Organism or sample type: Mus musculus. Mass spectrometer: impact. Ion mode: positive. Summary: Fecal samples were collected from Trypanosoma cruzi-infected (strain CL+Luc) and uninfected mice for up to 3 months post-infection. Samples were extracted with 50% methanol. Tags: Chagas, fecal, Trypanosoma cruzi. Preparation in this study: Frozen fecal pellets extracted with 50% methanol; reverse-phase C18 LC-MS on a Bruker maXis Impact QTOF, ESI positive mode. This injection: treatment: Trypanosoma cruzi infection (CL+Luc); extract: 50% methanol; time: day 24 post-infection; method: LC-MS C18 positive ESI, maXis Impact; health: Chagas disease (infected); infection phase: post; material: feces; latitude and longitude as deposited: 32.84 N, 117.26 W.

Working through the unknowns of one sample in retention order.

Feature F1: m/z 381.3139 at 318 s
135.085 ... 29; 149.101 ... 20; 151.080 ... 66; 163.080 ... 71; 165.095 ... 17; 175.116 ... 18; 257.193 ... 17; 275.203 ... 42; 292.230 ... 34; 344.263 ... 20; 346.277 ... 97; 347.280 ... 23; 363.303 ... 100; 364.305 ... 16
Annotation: Ion formula probably C22H41N2O3+. A better scan would help confirm this. Much of the strong signal is not assigned to this ion.

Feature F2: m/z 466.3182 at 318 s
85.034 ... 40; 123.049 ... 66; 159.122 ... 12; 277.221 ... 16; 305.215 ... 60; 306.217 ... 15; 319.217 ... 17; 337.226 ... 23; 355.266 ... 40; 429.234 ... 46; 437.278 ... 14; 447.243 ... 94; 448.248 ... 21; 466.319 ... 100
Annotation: Ion formula probably C26H44NO6+. A better scan would help confirm this. Much of the strong signal is not assigned to this ion.

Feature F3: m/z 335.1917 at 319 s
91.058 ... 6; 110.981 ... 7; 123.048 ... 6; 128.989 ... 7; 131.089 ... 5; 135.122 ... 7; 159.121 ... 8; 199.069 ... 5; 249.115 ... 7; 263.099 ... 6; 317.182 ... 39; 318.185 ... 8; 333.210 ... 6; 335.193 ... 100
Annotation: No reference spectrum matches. Formula: undetermined. Losses from the precursor: H2O to 317.182.

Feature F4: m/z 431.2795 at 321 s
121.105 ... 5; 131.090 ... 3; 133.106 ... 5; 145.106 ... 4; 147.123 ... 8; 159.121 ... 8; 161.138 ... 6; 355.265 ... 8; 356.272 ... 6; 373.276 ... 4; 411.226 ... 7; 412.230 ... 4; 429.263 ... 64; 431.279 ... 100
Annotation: The ion is C24H40NaO5+.

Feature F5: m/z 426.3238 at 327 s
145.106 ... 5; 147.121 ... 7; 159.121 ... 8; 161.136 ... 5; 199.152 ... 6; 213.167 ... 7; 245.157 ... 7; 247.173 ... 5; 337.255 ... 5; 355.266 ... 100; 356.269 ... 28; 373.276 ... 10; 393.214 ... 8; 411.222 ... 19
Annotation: Likely cholic acid, CC(CCC(=O)O)C1CCC2C3C(O)CC4CC(O)CCC4(C)C3CC(O)C12C or a close isomer (C24H40O5, [M+NH4]+). A better scan would help confirm this. Estimated probability 0.72.
Ranked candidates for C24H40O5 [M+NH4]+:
cholic acid, CC(CCC(=O)O)C1CCC2C3C(O)CC4CC(O)CCC4(C)C3CC(O)C12C 0.10
1,3,12-Trihydroxycholan-24-oic acid, CC(CCC(=O)O)C1CCC2C3CCC4CC(O)CC(O)C4(C)C3CC(O)C12C 0.05
CC(CCC(=O)O)C1CC(O)C2C3CCC4CC(O)CCC4(C)C3C(O)CC12C 0.03
none of these 0.82
Assigned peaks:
213.167 = C16H21+
337.255 = C24H33O+ loss of H11NO4
355.266 = C24H35O2+ loss of H9NO3
373.276 = C24H37O3+ loss of 2 H2O + NH3

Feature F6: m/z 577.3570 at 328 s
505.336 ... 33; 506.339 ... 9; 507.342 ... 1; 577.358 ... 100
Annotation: Likely formula C27H54O11 ([M+Na]+, ion C27H54NaO11+). Another ion of the same compound would help confirm this. Estimated probability 0.87.

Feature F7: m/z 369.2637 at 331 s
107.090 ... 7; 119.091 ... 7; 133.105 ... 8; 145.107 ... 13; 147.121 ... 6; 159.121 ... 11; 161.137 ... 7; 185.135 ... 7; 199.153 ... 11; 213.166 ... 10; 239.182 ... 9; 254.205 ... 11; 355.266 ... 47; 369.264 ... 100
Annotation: The ion is C21H37O5+. Another ion of the same compound would help confirm this.

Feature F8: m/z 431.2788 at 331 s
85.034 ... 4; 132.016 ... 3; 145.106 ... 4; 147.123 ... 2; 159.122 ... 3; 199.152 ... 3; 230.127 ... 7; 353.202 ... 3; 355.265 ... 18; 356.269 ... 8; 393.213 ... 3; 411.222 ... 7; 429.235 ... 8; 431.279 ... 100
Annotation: The ion is C24H40NaO5+.

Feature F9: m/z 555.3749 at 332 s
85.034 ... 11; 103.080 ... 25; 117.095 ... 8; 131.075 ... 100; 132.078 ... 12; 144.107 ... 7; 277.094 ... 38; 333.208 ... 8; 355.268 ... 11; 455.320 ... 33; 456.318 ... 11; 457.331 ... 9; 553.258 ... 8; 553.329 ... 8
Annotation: Ion formula probably C27H55O11+. Another ion of the same compound would help confirm this.

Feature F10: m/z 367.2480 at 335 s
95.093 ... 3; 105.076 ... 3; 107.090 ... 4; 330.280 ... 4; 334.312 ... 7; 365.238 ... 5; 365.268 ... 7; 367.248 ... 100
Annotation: Ion formula probably C19H36NaO5+. Another ion of the same compound would help confirm this.

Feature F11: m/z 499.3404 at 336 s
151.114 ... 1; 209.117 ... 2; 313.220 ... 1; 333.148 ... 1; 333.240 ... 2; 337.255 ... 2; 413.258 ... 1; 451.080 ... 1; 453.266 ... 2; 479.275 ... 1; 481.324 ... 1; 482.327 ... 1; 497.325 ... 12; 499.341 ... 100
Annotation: Ion formula probably C29H48NaO5+. A better scan would help confirm this.

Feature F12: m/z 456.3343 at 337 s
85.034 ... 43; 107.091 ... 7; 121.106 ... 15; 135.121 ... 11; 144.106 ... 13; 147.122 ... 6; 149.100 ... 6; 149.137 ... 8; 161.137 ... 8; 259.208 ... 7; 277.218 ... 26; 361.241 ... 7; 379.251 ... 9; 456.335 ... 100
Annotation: Ion formula probably C25H46NO6+.

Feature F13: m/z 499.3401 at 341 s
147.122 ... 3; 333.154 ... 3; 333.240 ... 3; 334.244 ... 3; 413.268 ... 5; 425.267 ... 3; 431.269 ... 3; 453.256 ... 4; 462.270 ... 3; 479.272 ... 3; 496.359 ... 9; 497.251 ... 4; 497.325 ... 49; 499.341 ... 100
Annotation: Ion formula probably C29H48NaO5+. A better scan would help confirm this.

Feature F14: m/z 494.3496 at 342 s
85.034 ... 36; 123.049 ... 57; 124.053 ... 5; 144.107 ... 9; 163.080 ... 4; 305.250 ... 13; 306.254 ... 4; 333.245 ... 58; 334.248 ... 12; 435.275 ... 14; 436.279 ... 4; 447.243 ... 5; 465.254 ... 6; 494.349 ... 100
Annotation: Ion formula probably C28H48NO6+. A better scan would help confirm this.

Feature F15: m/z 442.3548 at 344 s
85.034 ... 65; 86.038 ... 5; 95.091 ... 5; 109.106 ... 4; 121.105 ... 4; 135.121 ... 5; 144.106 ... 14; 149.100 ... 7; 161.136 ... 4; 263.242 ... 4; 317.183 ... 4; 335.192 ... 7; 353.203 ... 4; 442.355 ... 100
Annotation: Ion formula probably C25H48NO5+.

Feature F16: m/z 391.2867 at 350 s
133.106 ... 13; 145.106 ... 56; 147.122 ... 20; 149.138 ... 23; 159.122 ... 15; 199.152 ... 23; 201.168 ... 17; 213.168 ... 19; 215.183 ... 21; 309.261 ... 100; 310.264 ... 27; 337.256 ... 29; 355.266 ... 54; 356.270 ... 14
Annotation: The ion is C24H39O4+. A better scan would help confirm this.

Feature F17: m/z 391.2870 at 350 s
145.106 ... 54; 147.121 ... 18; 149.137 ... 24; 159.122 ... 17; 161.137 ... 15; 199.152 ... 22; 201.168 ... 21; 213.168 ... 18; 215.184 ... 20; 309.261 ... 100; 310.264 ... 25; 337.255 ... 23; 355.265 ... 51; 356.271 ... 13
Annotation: The ion is C24H39O4+. A better scan would help confirm this. Much of the strong signal is not assigned to this ion.

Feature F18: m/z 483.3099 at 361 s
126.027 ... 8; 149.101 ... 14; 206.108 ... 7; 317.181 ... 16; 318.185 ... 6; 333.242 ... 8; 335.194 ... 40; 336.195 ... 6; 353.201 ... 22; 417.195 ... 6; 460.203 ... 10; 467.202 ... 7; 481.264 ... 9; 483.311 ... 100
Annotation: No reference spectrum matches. Formula: undetermined.

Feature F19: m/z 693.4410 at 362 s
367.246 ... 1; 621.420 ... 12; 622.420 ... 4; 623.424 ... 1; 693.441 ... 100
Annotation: Likely formula C33H66O13 ([M+Na]+, ion C33H66NaO13+). Another ion of the same compound would help confirm this. Estimated probability 0.86.

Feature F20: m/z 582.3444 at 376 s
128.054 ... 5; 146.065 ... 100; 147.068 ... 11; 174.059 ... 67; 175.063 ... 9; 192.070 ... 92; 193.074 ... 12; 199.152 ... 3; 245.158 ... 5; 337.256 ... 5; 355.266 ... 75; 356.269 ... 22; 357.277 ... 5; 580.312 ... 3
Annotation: The ion is C34H48NO7+. A better scan would help confirm this.

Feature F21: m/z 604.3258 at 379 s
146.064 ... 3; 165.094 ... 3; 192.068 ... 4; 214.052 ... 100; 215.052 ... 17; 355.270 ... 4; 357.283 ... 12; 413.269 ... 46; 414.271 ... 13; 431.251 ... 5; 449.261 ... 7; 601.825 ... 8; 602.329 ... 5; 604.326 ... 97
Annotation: Ion formula probably C34H47NNaO7+. Estimated probability 0.64.
Ranked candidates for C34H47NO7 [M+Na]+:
CC(CCC(=O)O)C1CCC2C3C(O)CC4CC(OC(=O)CC5C(=O)Nc6ccccc65)CCC4(C)C3CC(O)C12C (in silico) 0.23
none of these 0.77
Assigned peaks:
192.068 = C10H10NO3+
214.052 = C12H8NO3+
357.283 = C24H37O2+
604.326 = C34H47NNaO7+ (precursor)

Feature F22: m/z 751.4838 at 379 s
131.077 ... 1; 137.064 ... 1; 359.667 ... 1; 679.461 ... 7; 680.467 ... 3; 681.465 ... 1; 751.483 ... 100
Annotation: Ion formula probably C36H72NaO14+. Another ion of the same compound would help confirm this. Estimated probability 0.78.

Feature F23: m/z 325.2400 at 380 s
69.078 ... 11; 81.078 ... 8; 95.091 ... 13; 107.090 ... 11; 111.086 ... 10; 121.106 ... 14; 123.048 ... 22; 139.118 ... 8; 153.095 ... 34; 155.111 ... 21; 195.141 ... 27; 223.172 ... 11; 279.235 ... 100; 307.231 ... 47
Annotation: Ion formula probably C19H33O4+. Estimated probability 0.74.
Assigned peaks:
195.141 = C12H19O2+ loss of C7H14O2
223.172 = C14H23O2+ loss of C5H10O2
279.235 = C18H31O2+ loss of CH2O2
307.231 = C19H31O3+ loss of H2O

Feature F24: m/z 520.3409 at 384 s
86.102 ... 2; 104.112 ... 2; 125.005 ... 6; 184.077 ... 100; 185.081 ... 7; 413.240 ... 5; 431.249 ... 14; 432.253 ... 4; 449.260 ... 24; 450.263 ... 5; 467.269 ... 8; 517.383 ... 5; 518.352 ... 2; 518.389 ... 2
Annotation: Likely formula C26H50NO7P ([M+H]+, ion C26H51NO7P+). Likely class: Glycerophospholipids. Estimated probability 0.88.
Assigned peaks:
184.077 = C12H10NO+

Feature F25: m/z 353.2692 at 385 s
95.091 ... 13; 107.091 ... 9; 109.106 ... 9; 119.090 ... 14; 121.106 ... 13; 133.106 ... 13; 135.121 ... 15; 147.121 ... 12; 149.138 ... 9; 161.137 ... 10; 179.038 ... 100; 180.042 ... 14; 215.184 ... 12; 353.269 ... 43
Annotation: Ion formula probably C21H37O4+. A better scan would help confirm this. Much of the strong signal is not assigned to this ion.

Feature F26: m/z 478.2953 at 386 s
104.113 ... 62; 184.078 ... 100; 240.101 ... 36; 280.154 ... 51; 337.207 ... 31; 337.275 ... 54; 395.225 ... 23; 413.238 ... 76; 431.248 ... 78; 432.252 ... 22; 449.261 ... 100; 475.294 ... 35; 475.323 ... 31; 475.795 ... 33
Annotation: The ion is C23H45NO7P+.

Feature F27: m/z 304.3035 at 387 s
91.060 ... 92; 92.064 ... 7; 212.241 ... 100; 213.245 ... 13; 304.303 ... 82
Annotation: The ion is C21H38N+. A better scan would help confirm this. Much of the strong signal is not assigned to this ion.

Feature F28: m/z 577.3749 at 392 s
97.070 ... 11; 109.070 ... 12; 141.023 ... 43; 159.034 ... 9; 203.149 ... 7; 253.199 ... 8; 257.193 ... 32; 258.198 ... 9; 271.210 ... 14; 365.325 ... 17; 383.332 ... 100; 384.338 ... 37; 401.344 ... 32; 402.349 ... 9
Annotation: Likely formula C33H52O8 ([M+H]+, ion C33H53O8+). Estimated probability 0.87.
Assigned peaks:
253.199 = C19H25+
257.193 = C18H25O+
365.325 = C27H41+
383.332 = C27H43O+ loss of C6H10O7
401.344 = C27H45O2+ loss of C6H8O6

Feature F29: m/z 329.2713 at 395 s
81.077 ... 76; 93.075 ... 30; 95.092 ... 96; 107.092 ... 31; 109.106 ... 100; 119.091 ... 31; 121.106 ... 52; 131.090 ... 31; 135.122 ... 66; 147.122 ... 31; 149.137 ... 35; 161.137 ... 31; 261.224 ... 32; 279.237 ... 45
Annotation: The ion is C19H37O4+. Much of the strong signal is not assigned to this ion.
